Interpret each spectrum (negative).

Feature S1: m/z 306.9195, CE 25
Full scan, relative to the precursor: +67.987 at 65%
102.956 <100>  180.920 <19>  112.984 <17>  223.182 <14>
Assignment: Reads as inorganic or metal-containing ion. Observed at 1429 s.

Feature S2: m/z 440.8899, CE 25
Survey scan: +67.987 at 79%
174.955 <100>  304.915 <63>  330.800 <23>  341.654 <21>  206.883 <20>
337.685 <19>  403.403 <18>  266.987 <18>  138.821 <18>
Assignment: Reads as inorganic or metal-containing ion. Observed at 1429 s.

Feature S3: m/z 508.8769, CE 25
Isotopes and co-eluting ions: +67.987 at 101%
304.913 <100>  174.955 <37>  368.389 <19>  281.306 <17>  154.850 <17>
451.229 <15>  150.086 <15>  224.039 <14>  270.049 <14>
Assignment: Reads as inorganic or metal-containing ion. A better scan would help confirm this. Observed at 1430 s.

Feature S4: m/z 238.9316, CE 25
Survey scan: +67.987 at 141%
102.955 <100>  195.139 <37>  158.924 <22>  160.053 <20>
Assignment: Reads as inorganic or metal-containing ion. Observed at 1430 s.

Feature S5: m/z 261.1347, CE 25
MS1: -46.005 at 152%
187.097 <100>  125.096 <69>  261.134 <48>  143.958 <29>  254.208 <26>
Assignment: Tentative composition C12H21O6-. Observed at 1431 s.

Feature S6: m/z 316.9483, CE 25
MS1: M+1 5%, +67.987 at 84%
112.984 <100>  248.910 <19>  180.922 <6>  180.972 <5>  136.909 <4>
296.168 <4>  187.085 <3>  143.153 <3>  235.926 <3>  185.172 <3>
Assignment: Reads as inorganic or metal-containing ion. Observed at 1431 s.

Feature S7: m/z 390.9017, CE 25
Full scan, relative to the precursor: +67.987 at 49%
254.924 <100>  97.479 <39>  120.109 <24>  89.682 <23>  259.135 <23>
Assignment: Likely salt cluster ion: C2H7N2O13Na2K2-. A better scan would help confirm this. Observed at 1432 s.

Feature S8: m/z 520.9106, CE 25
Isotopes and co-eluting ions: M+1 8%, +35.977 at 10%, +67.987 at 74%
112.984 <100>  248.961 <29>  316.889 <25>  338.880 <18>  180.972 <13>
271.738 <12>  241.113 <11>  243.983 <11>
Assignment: Reads as inorganic or metal-containing ion. Observed at 1432 s.

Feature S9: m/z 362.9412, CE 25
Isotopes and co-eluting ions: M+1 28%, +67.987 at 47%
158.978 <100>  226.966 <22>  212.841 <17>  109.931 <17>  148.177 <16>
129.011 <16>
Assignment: Reads as inorganic or metal-containing ion. Observed at 1433 s.

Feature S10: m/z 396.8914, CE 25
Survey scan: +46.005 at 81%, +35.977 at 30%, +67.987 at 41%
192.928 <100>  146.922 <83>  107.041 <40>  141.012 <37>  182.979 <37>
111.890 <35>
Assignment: Reads as inorganic or metal-containing ion. Observed at 1433 s.

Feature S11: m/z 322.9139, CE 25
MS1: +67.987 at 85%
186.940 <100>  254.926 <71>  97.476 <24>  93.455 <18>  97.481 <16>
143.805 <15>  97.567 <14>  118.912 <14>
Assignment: Likely salt cluster ion: C2H6O7F3Na2K2-. A better scan would help confirm this. Observed at 1434 s.

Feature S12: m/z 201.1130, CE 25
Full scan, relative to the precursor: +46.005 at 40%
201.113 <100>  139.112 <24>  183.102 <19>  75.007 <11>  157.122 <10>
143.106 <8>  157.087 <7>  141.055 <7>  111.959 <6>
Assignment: Tentative composition C10H17O4-. Observed at 1435 s.

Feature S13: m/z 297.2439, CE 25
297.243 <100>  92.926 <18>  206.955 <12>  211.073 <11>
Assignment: Tentative composition C18H33O3-. Observed at 1435 s.

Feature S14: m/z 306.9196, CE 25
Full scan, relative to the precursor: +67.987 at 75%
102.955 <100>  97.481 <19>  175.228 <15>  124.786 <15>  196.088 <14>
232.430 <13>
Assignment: Likely salt cluster ion: C4H4O8ClNa4-. A better scan would help confirm this. Observed at 1436 s.

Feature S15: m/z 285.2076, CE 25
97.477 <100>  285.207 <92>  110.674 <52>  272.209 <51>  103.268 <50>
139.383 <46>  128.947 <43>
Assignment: The ion is C16H29O4-. A better scan would help confirm this. Much of the strong signal is not assigned to this ion. Observed at 1436 s.

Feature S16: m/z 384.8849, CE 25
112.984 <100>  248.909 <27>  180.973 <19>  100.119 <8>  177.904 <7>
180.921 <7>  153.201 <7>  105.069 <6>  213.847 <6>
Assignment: Reads as inorganic or metal-containing ion. The spectrum may be mixed. Observed at 1437 s.

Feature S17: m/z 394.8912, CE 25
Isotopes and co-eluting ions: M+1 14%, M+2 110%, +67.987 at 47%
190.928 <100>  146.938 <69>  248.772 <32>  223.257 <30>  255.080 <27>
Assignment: Reads as inorganic or metal-containing ion. Observed at 1437 s.

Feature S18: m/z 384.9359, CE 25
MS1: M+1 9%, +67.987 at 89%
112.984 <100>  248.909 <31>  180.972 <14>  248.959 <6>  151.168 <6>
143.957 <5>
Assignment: Likely salt cluster ion: C6O6F9Na2-. Observed at 1437 s.

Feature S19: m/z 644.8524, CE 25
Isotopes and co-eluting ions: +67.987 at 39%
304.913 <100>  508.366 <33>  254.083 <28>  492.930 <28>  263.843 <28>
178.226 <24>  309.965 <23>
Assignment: Reads as inorganic or metal-containing ion. Observed at 1438 s.

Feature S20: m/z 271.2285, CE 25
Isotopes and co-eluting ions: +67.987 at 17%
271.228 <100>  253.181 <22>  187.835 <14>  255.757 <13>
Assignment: The ion is C16H31O3-. A better scan would help confirm this. Observed at 1438 s.

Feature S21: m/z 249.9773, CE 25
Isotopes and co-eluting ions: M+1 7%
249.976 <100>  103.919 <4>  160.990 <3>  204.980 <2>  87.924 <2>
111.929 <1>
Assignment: Reads as inorganic or metal-containing ion. Observed at 1439 s.

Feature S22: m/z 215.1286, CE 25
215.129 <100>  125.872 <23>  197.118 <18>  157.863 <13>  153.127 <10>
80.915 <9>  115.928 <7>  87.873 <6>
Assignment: The ion is C11H19O4-. A better scan would help confirm this. The spectrum may be mixed. Observed at 1440 s.

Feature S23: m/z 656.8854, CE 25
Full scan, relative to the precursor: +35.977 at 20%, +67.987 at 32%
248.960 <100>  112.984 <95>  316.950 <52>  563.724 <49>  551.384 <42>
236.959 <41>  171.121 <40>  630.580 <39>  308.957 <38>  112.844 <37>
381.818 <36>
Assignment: Reads as inorganic or metal-containing ion. Observed at 1440 s.

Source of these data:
Species: Homo sapiens
Instrument: Thermo Q Exactive Orbitrap
Run details: blank injection
Study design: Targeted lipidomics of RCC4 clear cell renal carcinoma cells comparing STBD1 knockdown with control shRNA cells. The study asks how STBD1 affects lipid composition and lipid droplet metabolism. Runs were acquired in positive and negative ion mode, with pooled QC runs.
Strain: RCC4
Material: renal cancer cells
Method: negative ion mode
Medium: DMEM with 10% fetal bovine serum
Extract: methanol-chloroform lipid extraction
Genotype: control shRNA (shNC)
Title: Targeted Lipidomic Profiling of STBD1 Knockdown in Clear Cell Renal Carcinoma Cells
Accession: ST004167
